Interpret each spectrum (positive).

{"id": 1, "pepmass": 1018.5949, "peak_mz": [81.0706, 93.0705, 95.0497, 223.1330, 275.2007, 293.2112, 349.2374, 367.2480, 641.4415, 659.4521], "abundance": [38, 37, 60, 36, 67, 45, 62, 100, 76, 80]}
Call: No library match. No formula scored well. Fragments with one fitting formula: 95.0497 C6H7O+, 93.0705 C7H9+, 81.0706 C6H9+. Collision energy 27.5.

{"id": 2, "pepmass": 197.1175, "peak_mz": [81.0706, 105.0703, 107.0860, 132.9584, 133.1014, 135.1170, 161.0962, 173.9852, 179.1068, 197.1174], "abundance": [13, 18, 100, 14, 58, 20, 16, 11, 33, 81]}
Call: Likely Loliolide, CC1(C)CC(O)CC2(C)OC(=O)C=C12 (C11H16O3, [M+H]+). Class: Benzofurans. Estimated probability 0.81. Collision energy 27.5.
Candidates for C11H16O3 [M+H]+, with the chance of each: Loliolide, CC1(C)CC(O)CC2(C)OC(=O)C=C12, p=0.81 | other, p=0.19
Annotated peaks: 81.0706 C6H9+ (loss of C5H8O3) | 105.0703 C8H9+ (loss of C3H8O3) | 107.0860 C8H11+ (loss of C3H6O3) | 133.1014 C10H13+ (loss of CH2O2 + H2O) | 135.1170 C10H15+ (loss of CH2O3) | 161.0962 C11H13O+ (loss of 2 H2O) | 179.1068 C11H15O2+ (loss of H2O) | 197.1174 precursor

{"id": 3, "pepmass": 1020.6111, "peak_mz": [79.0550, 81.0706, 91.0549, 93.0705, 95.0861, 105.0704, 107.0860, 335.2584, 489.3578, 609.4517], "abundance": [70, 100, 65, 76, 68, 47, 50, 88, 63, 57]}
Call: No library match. No formula scored well. Fragments with one fitting formula: 107.0860 C8H11+, 105.0704 C8H9+, 95.0861 C7H11+, 93.0705 C7H9+, 91.0549 C7H7+, 81.0706 C6H9+. Possible markers: 91.0549 (benzyl or tropylium). Collision energy 27.5.

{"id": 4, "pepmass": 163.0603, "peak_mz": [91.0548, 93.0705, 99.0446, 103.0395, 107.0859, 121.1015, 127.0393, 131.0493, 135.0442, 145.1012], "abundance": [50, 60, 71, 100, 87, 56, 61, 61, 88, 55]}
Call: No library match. No formula scored well. Neutral losses: 2 H2O to 127.0393, C2H4O2 to 103.0395, CH2O2 + H2O to 99.0446. Fragments with one fitting formula: 103.0395 C4H7O3+, 99.0446 C5H7O2+, 93.0705 C7H9+. Collision energy 27.5.

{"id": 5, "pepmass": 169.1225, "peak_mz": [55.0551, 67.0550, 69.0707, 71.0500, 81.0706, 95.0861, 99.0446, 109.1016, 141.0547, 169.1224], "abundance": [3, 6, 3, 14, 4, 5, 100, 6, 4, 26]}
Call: C10H17O2+; most likely C10H16O2 as [M+H]+. No structure assigned. Estimated probability 0.84. Collision energy 27.5.
Annotated peaks: 67.0550 C5H7+ (loss of C5H10O2) | 71.0500 C4H7O+ (loss of C6H10O) | 95.0861 C7H11+ (loss of C3H6O2) | 99.0446 C5H7O2+ (loss of C5H10) | 109.1016 C8H13+ (loss of C2H4O2) | 169.1224 precursor

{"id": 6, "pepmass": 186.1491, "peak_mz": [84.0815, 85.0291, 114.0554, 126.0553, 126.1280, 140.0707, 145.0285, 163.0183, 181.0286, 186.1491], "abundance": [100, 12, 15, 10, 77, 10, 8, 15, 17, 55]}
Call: C10H20NO2+; most likely C10H19NO2 as [M+H]+. No structure assigned. Estimated probability 0.72. Collision energy 27.5.
Annotated peaks: 84.0815 C5H10N+ (loss of C5H10O2) | 85.0291 C4H5O2+ (loss of C6H15N) | 114.0554 C5H8NO2+ (loss of C5H12) | 126.1280 C8H16N+ (loss of C2H4O2) | 186.1491 precursor

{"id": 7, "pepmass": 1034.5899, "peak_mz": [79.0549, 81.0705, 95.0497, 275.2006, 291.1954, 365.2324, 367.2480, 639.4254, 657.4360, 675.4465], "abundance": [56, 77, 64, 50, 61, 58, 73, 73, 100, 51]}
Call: Tentative composition C51H88NO20+. Estimated probability 0.59. Collision energy 27.5.
Annotated peaks: 79.0549 C6H7+ | 81.0705 C6H9+ | 95.0497 C6H7O+ | 275.2006 C18H27O2+ | 291.1954 C18H27O3+ | 365.2324 C21H33O5+ | 367.2480 C21H35O5+ | 657.4360 C39H61O8+ | 675.4465 C39H63O9+

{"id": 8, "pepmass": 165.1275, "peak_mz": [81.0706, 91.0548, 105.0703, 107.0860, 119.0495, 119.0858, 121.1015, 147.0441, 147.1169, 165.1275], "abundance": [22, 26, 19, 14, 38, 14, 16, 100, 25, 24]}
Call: C11H17O+; most likely C11H16O as [M+H]+. No structure assigned. Class: Organooxygen compounds. Estimated probability 0.75. Collision energy 27.5.
Candidates for C11H16O [M+H]+, with the chance of each: bicyclo[5.3.1]undec-7-en-2-one, O=C1CCCCC2=CCCC1C2, p=0.10 | other, p=0.90
Annotated peaks: 81.0706 C6H9+ (loss of C5H8O) | 91.0548 C7H7+ (loss of C4H10O) | 105.0703 C8H9+ (loss of C3H8O) | 107.0860 C8H11+ (loss of C3H6O) | 119.0858 C9H11+ (loss of C2H6O) | 121.1015 C9H13+ (loss of C2H4O) | 147.1169 C11H15+ (loss of H2O) | 165.1275 precursor

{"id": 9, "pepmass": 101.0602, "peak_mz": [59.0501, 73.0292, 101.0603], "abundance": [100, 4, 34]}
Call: C5H9O2+; most likely C5H8O2 as [M+H]+. No structure assigned. Estimated probability 0.81. Collision energy 27.5.
Candidates, with the chance of each: Allyl acetate, C=CCOC(C)=O as [M+H]+, p=0.28 | 3-hydroxypentanoic acid, CCC(O)CC(=O)O as [M+H-H2O]+, p=0.06 | 3-propyloxiran-2-one, CCCC1OC1=O as [M+H]+, p=0.04 | CCC(=O)C(C)=O as [M+H]+, p=0.04 | other, p=0.58
Annotated peaks: 59.0501 C3H7O+ (loss of C2H2O) | 101.0603 precursor

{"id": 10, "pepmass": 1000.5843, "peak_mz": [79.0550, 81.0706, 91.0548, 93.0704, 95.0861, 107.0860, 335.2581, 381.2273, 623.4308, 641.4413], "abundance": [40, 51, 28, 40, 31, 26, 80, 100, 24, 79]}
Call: Tentative composition C51H86NO18+. Estimated probability 0.63. Collision energy 27.5.
Annotated peaks: 79.0550 C6H7+ | 81.0706 C6H9+ | 91.0548 C7H7+ | 93.0704 C7H9+ | 95.0861 C7H11+ | 107.0860 C8H11+ | 335.2581 C21H35O3+ | 381.2273 C21H33O6+ | 623.4308 C39H59O6+ | 641.4413 C39H61O7+

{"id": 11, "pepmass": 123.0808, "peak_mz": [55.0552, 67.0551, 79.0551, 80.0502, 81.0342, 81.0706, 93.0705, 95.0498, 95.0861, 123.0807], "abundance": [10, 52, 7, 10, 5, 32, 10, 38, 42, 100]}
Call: C8H11O+; most likely C8H10O as [M+H]+. No structure assigned. Estimated probability 0.74. Collision energy 27.5.
Annotated peaks: 55.0552 C4H7+ (loss of C4H4O) | 67.0551 C5H7+ (loss of C3H4O) | 79.0551 C6H7+ (loss of C2H4O) | 81.0342 C5H5O+ (loss of C3H6) | 81.0706 C6H9+ (loss of C2H2O) | 93.0705 C7H9+ (loss of CH2O) | 95.0498 C6H7O+ (loss of C2H4) | 95.0861 C7H11+ (loss of CO) | 123.0807 precursor

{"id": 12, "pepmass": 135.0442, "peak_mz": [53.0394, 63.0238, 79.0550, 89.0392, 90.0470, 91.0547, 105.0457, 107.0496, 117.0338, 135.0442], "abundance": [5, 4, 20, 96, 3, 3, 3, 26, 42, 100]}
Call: C8H7O2+; most likely C8H6O2 as [M+H]+. No structure assigned. Estimated probability 0.83. Collision energy 27.5.
Annotated peaks: 53.0394 C4H5+ (loss of C4H2O2) | 79.0550 C6H7+ (loss of C2O2) | 89.0392 C7H5+ (loss of CH2O2) | 107.0496 C7H7O+ (loss of CO) | 117.0338 C8H5O+ (loss of H2O) | 135.0442 precursor

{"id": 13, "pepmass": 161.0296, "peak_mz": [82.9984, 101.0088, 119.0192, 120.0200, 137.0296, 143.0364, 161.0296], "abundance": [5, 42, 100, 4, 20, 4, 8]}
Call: Reads as magnesium adduct ion (MgC4H9O5+). Estimated probability 0.83. Collision energy 27.5.

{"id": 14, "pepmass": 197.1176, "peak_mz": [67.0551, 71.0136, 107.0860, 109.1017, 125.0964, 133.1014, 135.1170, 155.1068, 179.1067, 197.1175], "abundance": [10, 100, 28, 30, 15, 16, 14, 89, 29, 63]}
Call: C11H17O3+; most likely C11H16O3 as [M+H]+. No structure assigned. Estimated probability 0.80. Collision energy 27.5.
Annotated peaks: 67.0551 C5H7+ (loss of C6H10O3) | 71.0136 C3H3O2+ (loss of C8H14O) | 107.0860 C8H11+ (loss of C3H6O3) | 109.1017 C8H13+ (loss of C3H4O3) | 125.0964 C8H13O+ (loss of C3H4O2) | 133.1014 C10H13+ (loss of CH2O2 + H2O) | 135.1170 C10H15+ (loss of CH2O3) | 155.1068 C9H15O2+ (loss of C2H2O) | 179.1067 C11H15O2+ (loss of H2O) | 197.1175 precursor

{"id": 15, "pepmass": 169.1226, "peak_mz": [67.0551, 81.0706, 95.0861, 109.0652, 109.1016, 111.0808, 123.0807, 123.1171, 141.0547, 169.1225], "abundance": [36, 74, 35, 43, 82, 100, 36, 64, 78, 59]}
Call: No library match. No formula scored well. Neutral losses: CH2O2 to 123.1171, C2H6O to 123.0807, C2H4O2 to 109.1016. Fragments with one fitting formula: 123.1171 C9H15+, 123.0807 C8H11O+, 111.0808 C7H11O+, 109.1016 C8H13+, 109.0652 C7H9O+, 95.0861 C7H11+, 81.0706 C6H9+. Collision energy 27.5.

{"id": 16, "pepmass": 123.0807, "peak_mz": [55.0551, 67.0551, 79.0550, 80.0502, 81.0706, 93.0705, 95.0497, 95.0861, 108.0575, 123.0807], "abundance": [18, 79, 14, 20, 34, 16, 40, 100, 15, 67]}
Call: C8H11O+; most likely C8H10O as [M+H]+. No structure assigned. Estimated probability 0.73. Collision energy 27.5.
Annotated peaks: 55.0551 C4H7+ (loss of C4H4O) | 67.0551 C5H7+ (loss of C3H4O) | 79.0550 C6H7+ (loss of C2H4O) | 81.0706 C6H9+ (loss of C2H2O) | 93.0705 C7H9+ (loss of CH2O) | 95.0497 C6H7O+ (loss of C2H4) | 95.0861 C7H11+ (loss of CO) | 108.0575 C7H8O+• | 123.0807 precursor

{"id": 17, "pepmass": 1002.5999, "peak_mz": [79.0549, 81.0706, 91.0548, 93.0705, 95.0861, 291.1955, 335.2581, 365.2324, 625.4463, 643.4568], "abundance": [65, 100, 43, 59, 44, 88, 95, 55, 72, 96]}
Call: C51H88NO18+; most likely C51H84O18 as [M+NH4]+. No structure assigned. Estimated probability 0.79. Collision energy 27.5.
Annotated peaks: 79.0549 C6H7+ | 81.0706 C6H9+ | 91.0548 C7H7+ | 93.0705 C7H9+ | 95.0861 C7H11+ | 291.1955 C18H27O3+ | 335.2581 C21H35O3+ | 365.2324 C21H33O5+ | 625.4463 C39H61O6+ | 643.4568 C39H63O7+

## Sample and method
Species named by the depositors: Begonia cucullata
Acquired on: Q Exactive
Data set: Reference metabolome of Begonia cucullata, several tissues, redundant spectra removed
